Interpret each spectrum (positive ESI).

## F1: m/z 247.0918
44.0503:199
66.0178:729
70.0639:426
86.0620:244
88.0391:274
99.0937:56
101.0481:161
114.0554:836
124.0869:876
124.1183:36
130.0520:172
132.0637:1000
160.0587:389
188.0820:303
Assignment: Ion formula probably C9H15N2O6+. This scan alone may not settle the call. Elutes at 53.3 min.

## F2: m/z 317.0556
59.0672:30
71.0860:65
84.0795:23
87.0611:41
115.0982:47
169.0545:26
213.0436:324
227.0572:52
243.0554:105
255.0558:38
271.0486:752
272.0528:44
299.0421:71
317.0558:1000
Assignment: Tentative formulas, best first: C10H13N4O6S+, score 0.18. Mass differences fit C2H2O3 to 243.0554. Low-mass fragments fit 71.0860 C5H11+. Elutes at 53.7 min.

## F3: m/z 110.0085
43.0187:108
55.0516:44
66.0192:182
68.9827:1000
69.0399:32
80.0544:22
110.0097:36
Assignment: Likely inorganic or metal-containing ion. Elutes at 53.4 min.

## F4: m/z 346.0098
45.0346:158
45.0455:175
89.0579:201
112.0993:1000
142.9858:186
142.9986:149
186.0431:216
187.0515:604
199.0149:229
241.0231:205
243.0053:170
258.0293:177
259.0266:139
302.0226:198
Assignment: Low-mass fragments fit 142.9986 C5H3O5+, 45.0346 C2H5O+. Elutes at 53.6 min.

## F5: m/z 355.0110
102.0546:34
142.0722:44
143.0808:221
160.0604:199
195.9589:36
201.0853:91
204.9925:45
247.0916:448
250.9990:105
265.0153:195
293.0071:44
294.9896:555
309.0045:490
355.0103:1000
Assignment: Mass differences fit CH2O2 to 309.0045, C2H4O2 to 294.9896. Low-mass fragments fit 102.0546 C4H8NO2+. Elutes at 53.0 min.

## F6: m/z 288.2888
43.0540:184 C3H7+
45.0433:65
70.0653:305 C4H8N+
71.0471:78
85.1033:250
86.0600:59 C4H8NO+
95.0855:148 C7H11+
102.0549:68
106.0865:1000 C4H12NO2+
150.1245:42
183.0199:133
208.1451:47
226.1804:39
288.2883:837 C17H38NO2+ (precursor)
Assignment: Likely formula C17H37NO2 ([M+H]+, ion C17H38NO2+). Elutes at 52.9 min.
Candidates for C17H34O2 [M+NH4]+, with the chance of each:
Methyl hexadecanoate, CCCCCCCCCCCCCCCC(=O)OC, p=19%
other, p=81%

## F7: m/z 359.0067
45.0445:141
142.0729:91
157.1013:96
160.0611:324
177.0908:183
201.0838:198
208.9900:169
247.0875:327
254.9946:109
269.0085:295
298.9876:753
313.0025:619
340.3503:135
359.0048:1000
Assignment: Mass differences fit CH2O2 to 313.0025, C2H4O2 to 298.9876. Low-mass fragments fit 157.1013 C12H13+. Elutes at 53.7 min.

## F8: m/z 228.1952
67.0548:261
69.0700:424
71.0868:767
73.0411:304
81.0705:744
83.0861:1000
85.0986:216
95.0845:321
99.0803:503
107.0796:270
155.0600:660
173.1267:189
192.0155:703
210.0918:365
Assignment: Composition C13H26NO2+; not identified further. Elutes at 53.6 min.

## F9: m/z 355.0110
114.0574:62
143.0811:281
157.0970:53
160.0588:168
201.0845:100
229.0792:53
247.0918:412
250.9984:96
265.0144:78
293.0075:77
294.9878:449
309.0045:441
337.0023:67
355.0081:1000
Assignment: Mass differences fit H2O to 337.0023, CH2O2 to 309.0045. Low-mass fragments fit 143.0811 C6H11N2O2+. Elutes at 53.5 min.

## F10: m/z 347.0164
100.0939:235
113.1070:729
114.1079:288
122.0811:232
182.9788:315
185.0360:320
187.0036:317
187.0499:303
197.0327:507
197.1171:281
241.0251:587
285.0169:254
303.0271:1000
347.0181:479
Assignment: Mass differences fit CO2 to 303.0271. Low-mass fragments fit 122.0811 C4H12NO3+, 113.1070 C6H13N2+. Elutes at 53.5 min.

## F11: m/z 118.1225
44.0501:171 C2H6N+ loss of C4H10O
45.0336:53 C2H5O+ loss of C4H11N
46.0660:34
58.0655:1000 C3H8N+ loss of C3H8O
59.0733:909
72.0811:238 C4H10N+ loss of C2H6O
74.0972:135 C4H12N+ loss of C2H4O
100.1123:101 C6H14N+ loss of H2O
118.1201:50
Assignment: [M+H]+ of C6H15NO, probably N,N-Diethylethanolamine, CCN(CC)CCO. Elutes at 53.7 min.
Candidates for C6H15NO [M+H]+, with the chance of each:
N,N-Diethylethanolamine, CCN(CC)CCO, p=80%
other, p=20%

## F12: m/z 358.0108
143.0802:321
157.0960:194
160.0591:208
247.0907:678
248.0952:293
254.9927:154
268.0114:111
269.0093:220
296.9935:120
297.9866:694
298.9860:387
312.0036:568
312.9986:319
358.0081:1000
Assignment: No annotation. Elutes at 53.2 min.

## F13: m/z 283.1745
45.0343:1000 C2H5O+
45.0595:31
87.0441:115 C4H7O2+
89.0590:695 C4H9O2+
96.0848:79
97.1010:186 C7H13+
109.0623:36
115.0539:92 C9H7+
133.0873:161
146.0253:61
161.0256:47
195.0981:71
196.9804:103
223.0598:103
Assignment: Tentatively Hexaethylene glycol, OCCOCCOCCOCCOCCOCCO (C12H26O7, [M+H]+). Elutes at 53.4 min.
Candidates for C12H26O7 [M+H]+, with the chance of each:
Hexaethylene glycol, OCCOCCOCCOCCOCCOCCO, p=66%
other, p=34%

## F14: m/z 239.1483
45.0344:1000 C2H5O+
70.0646:62
89.0596:421 C4H9O2+
123.0810:49 C8H11O+
133.0852:99 C6H13O3+
134.0673:105
185.0171:43
185.1275:41
Assignment: [M+H]+ of C10H22O6; probably pentaethylene glycol, OCCOCCOCCOCCOCCO or a near isomer. Elutes at 53.2 min.
Candidates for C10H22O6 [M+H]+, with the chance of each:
pentaethylene glycol, OCCOCCOCCOCCOCCO, p=38%
other, p=62%

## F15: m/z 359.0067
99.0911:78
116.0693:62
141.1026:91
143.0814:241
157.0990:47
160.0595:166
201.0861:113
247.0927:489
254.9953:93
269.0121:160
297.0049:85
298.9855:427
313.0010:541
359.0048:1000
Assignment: Mass differences fit CH2O2 to 313.0010, C2H4O2 to 298.9855. Low-mass fragments fit 99.0911 C5H11N2+. Elutes at 53.1 min.

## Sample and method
Organism: Homo sapiens
MS platform: 6545 Q-TOF LC/MS
Dose: 20 uL injection
Title: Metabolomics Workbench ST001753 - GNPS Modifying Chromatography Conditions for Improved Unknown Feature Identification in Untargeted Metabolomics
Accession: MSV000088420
